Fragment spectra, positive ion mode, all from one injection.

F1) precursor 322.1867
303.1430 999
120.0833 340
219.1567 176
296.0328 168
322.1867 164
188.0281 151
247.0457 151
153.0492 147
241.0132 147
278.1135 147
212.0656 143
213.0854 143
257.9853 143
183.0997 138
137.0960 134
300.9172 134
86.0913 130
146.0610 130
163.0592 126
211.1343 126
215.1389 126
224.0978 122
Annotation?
No annotation. It comes off at 2.1 min.

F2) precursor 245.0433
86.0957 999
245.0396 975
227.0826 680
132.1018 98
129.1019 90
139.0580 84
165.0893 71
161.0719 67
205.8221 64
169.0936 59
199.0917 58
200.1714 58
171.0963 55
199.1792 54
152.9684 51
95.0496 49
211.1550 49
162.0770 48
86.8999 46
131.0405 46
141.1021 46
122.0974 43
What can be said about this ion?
No confident match or formula. It comes off at 2.4 min.

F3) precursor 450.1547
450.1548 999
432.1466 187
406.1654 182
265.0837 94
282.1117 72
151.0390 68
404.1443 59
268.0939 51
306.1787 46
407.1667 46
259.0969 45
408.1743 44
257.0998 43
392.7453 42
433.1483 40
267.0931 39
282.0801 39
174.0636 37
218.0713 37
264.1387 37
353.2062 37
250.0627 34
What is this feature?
Best ion formula, uncertain: C25H24NO7+. It comes off at 3.0 min.

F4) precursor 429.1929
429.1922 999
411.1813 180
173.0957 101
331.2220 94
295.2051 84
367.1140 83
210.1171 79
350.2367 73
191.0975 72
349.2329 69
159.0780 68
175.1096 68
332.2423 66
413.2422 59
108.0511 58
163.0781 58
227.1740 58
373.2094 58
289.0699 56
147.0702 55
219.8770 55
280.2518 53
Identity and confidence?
Precursor loses H2O to 411.1813. It comes off at 3.0 min.

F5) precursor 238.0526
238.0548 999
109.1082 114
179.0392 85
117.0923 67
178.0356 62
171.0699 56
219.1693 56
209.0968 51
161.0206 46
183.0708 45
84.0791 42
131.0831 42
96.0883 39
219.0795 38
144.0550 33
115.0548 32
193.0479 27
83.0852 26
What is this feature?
Unassigned. It comes off at 3.0 min.

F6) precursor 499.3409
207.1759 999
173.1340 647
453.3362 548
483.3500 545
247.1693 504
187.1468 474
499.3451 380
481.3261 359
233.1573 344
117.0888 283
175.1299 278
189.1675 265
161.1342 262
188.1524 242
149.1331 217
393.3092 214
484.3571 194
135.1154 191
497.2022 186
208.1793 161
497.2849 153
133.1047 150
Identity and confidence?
Best ion formula, uncertain: C31H47O5+. It comes off at 4.3 min.

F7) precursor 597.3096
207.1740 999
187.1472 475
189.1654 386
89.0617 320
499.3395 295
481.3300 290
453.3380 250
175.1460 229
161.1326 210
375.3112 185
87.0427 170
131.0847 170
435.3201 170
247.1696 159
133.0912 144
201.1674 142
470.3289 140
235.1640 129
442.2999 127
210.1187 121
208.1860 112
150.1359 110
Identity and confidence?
Best ion formula, uncertain: C31H49O9S+. It comes off at 4.3 min.

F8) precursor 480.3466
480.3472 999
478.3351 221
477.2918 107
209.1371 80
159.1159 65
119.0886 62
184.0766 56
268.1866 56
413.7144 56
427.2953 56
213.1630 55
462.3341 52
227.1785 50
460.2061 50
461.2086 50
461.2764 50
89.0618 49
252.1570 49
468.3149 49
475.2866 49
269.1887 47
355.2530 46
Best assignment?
Precursor loses H2O to 462.3341. It comes off at 4.4 min.

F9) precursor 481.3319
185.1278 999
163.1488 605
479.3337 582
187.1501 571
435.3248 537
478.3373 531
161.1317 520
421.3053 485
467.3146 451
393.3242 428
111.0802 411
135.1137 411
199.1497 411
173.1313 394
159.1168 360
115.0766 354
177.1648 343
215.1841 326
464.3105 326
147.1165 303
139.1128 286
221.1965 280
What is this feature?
Precursor loses CH2O2 to 435.3248. Small ions: 161.1317 C12H17+, 159.1168 C12H15+, 147.1165 C11H15+, 111.0802 C7H11O+. It comes off at 4.5 min.

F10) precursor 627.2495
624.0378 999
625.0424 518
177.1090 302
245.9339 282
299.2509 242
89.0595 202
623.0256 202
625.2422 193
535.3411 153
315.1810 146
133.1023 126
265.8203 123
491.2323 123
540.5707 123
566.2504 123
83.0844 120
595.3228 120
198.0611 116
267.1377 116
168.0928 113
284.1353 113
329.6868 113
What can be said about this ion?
Small ions: 89.0595 C4H9O2+. It comes off at 4.7 min.

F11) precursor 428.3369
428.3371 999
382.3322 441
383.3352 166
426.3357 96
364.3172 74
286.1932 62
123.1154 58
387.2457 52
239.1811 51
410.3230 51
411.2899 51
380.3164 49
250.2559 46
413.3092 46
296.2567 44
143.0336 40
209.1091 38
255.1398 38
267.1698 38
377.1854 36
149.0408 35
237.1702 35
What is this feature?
Best ion formula, uncertain: C24H46NO5+. It comes off at 4.9 min.

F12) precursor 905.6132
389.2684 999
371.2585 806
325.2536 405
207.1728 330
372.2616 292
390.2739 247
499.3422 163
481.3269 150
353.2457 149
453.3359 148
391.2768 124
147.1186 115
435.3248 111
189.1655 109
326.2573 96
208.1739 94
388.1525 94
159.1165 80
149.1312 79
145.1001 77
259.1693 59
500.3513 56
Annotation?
Small ions: 159.1165 C12H15+. It comes off at 5.1 min.

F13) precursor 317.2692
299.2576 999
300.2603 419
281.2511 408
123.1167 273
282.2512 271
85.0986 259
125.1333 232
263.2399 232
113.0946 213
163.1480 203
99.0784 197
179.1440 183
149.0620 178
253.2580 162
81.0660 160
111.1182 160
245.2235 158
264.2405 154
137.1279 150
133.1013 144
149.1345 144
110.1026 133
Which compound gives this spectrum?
Best ion formula, uncertain: C18H37O4+. It comes off at 5.4 min.

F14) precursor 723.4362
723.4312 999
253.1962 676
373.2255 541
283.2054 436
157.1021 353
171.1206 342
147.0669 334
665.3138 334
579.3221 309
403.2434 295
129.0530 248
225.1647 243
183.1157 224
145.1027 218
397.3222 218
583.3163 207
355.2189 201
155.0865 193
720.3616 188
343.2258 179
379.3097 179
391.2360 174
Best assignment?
Not annotated. It comes off at 5.5 min.

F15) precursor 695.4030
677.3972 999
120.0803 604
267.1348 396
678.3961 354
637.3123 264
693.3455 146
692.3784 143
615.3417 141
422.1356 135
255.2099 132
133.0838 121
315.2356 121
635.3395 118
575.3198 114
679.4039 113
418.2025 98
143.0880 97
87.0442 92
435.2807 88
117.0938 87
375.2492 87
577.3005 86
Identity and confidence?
Small ions: 120.0803 C8H10N+, 87.0442 C4H7O2+. It comes off at 6.0 min.

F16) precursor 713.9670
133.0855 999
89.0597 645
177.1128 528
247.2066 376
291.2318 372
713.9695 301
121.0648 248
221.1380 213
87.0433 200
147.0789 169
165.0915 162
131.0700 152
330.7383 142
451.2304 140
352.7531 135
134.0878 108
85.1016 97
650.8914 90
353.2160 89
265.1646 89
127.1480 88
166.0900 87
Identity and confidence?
Small ions: 133.0855 C6H13O3+, 131.0700 C6H11O3+, 127.1480 C9H19+, 121.0648 C8H9O+, 89.0597 C4H9O2+. It comes off at 6.2 min.

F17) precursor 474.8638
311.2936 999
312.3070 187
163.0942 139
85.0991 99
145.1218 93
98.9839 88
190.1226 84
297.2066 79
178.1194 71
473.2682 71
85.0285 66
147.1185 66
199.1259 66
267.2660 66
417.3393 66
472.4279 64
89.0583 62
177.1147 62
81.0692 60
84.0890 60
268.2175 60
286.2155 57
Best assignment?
Small ions: 145.1218 C8H17O2+, 85.0285 C4H5O2+, 81.0692 C6H9+. It comes off at 8.1 min.

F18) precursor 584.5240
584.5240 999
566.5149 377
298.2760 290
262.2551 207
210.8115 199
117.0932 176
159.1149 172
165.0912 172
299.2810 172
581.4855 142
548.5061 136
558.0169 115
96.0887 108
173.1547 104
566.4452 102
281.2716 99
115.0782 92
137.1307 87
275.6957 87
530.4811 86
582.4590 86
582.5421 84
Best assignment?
Best ion formula, uncertain: C35H70NO5+. It comes off at 8.8 min.

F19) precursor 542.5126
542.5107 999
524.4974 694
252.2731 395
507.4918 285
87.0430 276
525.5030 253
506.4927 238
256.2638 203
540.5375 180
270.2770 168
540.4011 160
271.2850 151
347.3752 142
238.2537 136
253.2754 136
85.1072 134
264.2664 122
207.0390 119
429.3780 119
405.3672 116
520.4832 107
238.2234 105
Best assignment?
Best ion formula, uncertain: C33H68NO4+. It comes off at 9.0 min.

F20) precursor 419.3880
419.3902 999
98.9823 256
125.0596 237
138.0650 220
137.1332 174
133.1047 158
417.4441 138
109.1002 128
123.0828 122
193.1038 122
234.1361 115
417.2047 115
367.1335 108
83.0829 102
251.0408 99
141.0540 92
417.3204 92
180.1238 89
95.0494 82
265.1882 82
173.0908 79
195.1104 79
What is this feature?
Small ions: 141.0540 C7H9O3+, 125.0596 C7H9O2+, 95.0494 C6H7O+. It comes off at 9.1 min.

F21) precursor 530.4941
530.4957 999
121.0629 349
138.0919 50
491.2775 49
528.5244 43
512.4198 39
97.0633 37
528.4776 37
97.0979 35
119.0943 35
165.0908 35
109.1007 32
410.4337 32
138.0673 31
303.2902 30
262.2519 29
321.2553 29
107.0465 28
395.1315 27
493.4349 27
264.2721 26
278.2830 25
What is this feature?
Small ions: 165.0908 C10H13O2+, 109.1007 C8H13+. It comes off at 10.1 min.

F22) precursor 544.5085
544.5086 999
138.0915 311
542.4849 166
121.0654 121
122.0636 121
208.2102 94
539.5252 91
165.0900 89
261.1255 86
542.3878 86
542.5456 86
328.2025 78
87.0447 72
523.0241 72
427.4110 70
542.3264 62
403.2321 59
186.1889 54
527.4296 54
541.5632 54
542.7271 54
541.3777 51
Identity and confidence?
Best ion formula, uncertain: C36H66NO2+. It comes off at 10.5 min.

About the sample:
Organism or sample type: Homo sapiens
MS platform: maXis
Study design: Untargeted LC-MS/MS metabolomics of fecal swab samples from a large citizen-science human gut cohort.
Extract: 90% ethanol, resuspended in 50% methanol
Material: feces
Data set: AmericanGut3K dataset
